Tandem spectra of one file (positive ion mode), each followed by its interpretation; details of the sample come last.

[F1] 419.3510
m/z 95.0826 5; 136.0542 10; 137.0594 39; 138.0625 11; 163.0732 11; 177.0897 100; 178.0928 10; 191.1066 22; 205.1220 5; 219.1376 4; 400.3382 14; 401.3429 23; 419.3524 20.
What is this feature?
Ranked ion formulas (unconfirmed): C27H47O3+ 0.93. Under C27H47O3+: peaks explained: 219.1376 C14H19O2+, 205.1220 C13H17O2+, 191.1066 C12H15O2+, 177.0897 C11H13O2+, 137.0594 C8H9O2+. Retention 7.7 min.

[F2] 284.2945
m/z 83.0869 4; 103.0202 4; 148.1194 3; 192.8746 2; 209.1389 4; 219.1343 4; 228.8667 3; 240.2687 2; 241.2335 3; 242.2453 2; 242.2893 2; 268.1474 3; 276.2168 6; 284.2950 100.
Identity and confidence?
C18H38NO+; most likely C18H37NO as [M+H]+. No structure assigned. Retention 7.7 min.

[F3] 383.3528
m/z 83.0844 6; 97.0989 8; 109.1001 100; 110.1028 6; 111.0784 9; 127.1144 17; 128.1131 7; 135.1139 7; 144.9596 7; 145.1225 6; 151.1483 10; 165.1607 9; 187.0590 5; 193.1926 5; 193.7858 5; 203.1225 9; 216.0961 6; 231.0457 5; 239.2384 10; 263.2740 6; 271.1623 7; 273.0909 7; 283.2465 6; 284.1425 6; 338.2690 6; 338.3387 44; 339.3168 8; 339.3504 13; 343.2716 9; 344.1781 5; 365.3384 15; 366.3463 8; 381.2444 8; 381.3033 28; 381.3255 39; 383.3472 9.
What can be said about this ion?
Best ion formula, uncertain: C24H47O3+. Retention 7.8 min.

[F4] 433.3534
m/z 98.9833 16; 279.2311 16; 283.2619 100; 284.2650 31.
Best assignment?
[M+H]+ of C24H48O6; a weak lead is 2-[2-[2-(2-hydroxyethoxy)ethoxy]ethoxy]ethyl hexadecanoate, CCCCCCCCCCCCCCCC(=O)OCCOCCOCCOCCO or something close to it. This scan alone may not settle the call. Confidence 0.52. Retention 7.6 min.
Peak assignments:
- 283.2619: C18H35O2+ (C6H14O4 lost)
Possible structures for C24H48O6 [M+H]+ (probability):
- 2-[2-[2-(2-hydroxyethoxy)ethoxy]ethoxy]ethyl hexadecanoate, CCCCCCCCCCCCCCCC(=O)OCCOCCOCCOCCO: 0.52
- other: 0.48

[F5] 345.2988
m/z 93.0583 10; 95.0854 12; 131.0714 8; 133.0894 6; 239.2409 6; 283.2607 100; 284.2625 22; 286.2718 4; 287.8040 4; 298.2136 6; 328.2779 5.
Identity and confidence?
Ion formula C20H41O4+; adduct and structure open. This scan alone may not settle the call. Retention 7.6 min.

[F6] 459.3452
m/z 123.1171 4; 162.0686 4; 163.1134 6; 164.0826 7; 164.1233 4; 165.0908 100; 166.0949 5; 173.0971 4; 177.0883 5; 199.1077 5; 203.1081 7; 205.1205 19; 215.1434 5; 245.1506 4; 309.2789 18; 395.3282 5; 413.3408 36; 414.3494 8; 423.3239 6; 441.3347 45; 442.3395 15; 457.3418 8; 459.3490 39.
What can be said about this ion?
C29H47O4+; most likely C29H46O4 as [M+H]+. No structure assigned. Likely class: Prenol lipids. Confidence 0.85. Retention 7.8 min.
Peak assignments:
- 123.1171: C9H15+
- 165.0908: C10H13O2+
- 309.2789: C20H37O2+ (C9H10O2 lost)
- 395.3282: C28H43O+ (CH2O2 + H2O lost)
- 413.3408: C28H45O2+ (CH2O2 lost)
- 423.3239: C29H43O2+ (2 H2O lost)
- 441.3347: C29H45O3+ (H2O lost)

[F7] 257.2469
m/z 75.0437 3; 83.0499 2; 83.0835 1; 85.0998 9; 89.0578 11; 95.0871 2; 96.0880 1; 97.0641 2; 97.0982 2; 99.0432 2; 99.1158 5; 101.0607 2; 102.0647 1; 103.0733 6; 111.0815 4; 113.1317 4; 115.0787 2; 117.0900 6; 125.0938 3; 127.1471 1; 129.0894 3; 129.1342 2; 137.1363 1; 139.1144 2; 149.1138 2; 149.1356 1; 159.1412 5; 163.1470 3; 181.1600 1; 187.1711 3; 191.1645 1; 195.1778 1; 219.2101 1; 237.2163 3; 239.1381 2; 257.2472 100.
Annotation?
Ion formula C16H33O2+; adduct and structure open. Retention 7.6 min.

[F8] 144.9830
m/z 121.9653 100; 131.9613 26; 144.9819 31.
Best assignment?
Reads as inorganic or metal-containing ion. Confidence 0.80. Retention 7.7 min.

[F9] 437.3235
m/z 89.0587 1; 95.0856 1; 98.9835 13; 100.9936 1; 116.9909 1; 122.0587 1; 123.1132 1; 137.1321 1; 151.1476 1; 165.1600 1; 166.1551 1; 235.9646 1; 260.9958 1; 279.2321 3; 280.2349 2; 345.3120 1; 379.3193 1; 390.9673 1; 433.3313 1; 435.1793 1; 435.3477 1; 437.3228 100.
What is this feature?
Best ion formula, uncertain: C24H46NaO5+. Another ion of the same compound would help confirm this. Confidence 0.70. Retention 7.7 min.
Peak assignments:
- 95.0856: C7H11+
- 137.1321: C10H17+
- 151.1476: C11H19+
- 279.2321: C18H31O2+ (C6H15NaO3 lost)
- 345.3120: C22H42NaO+ (C2H4O4 lost)
- 379.3193: C24H43O3+ (H3NaO2 lost)
- 437.3228: precursor

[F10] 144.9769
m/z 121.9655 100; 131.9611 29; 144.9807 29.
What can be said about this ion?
Reads as inorganic or metal-containing ion. Confidence 0.80. Retention 7.8 min.

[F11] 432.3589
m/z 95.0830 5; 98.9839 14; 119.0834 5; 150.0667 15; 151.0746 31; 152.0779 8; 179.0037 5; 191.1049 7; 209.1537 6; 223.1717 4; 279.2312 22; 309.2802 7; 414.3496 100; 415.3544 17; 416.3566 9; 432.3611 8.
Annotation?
Best ion formula, uncertain: C26H46N3O2+. This scan alone may not settle the call. Retention 7.8 min.

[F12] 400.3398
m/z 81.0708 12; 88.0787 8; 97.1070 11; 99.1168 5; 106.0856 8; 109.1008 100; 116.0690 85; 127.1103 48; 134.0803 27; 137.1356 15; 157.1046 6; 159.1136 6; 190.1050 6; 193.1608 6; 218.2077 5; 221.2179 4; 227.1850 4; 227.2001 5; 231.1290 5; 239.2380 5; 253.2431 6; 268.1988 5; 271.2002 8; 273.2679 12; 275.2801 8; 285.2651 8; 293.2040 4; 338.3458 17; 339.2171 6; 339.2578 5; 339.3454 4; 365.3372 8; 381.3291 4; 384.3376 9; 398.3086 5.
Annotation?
Ion formula C23H46NO4+; adduct and structure open. This scan alone may not settle the call. Confidence 0.94. Retention 7.8 min.
Peak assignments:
- 99.1168: C7H15+
- 106.0856: C4H12NO2+
- 109.1008: C8H13+
- 127.1103: C8H15O+
- 134.0803: C5H12NO3+
- 227.2001: C14H27O2+ (C9H19NO2 lost)

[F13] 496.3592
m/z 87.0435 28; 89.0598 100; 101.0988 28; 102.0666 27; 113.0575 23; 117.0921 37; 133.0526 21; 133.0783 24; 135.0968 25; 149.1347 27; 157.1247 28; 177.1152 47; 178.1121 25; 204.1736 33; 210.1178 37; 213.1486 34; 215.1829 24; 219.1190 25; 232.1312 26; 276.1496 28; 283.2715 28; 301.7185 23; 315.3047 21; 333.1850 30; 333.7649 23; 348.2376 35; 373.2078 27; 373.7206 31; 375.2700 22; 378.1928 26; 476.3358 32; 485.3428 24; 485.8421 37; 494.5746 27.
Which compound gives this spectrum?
Small ions: 89.0598 C4H9O2+, 87.0435 C4H7O2+. Possible markers: 89.0598 (polyethylene glycol unit). Retention 7.7 min.

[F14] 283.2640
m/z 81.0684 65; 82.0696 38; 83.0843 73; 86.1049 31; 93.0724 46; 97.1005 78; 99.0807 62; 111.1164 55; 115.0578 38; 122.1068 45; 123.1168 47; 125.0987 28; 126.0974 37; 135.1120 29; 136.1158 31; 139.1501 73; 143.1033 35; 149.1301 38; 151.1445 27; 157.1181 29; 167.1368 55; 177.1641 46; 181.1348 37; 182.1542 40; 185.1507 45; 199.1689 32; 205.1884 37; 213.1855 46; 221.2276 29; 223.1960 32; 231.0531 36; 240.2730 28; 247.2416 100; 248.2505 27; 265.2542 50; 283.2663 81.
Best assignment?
Mass differences fit 2 H2O to 247.2416. Small ions: 123.1168 C9H15+, 111.1164 C8H15+, 99.0807 C6H11O+, 97.1005 C7H13+. Retention 7.8 min.

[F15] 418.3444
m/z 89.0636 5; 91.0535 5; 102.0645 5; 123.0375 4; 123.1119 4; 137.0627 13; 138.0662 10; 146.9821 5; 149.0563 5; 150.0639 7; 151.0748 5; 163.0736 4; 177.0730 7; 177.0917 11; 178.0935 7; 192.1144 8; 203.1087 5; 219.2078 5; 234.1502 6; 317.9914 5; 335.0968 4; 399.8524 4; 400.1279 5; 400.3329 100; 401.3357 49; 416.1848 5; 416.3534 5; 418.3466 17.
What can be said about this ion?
Best ion formula, uncertain: C25H44N3O2+. This scan alone may not settle the call. Retention 7.6 min.

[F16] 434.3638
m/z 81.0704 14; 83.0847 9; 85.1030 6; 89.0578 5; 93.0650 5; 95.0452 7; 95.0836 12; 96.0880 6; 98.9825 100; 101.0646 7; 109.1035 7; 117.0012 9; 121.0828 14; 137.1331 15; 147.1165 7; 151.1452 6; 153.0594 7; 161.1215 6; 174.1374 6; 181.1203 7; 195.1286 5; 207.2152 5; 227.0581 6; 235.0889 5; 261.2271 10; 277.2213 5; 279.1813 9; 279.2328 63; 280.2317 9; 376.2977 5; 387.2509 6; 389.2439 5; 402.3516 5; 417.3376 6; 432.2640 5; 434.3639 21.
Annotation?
Best ion formula, uncertain: C27H48NO3+. This scan alone may not settle the call. Much of the strong signal is not assigned to this ion. Retention 7.7 min.

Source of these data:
Organism: Homo sapiens
Mass spectrometer: maXis impact HD
Study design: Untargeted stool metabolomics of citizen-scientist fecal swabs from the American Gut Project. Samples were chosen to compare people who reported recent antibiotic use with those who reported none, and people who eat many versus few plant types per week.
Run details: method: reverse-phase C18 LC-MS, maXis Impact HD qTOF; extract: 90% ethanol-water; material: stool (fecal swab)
Project: American Gut Phase 1 - Metabolomics
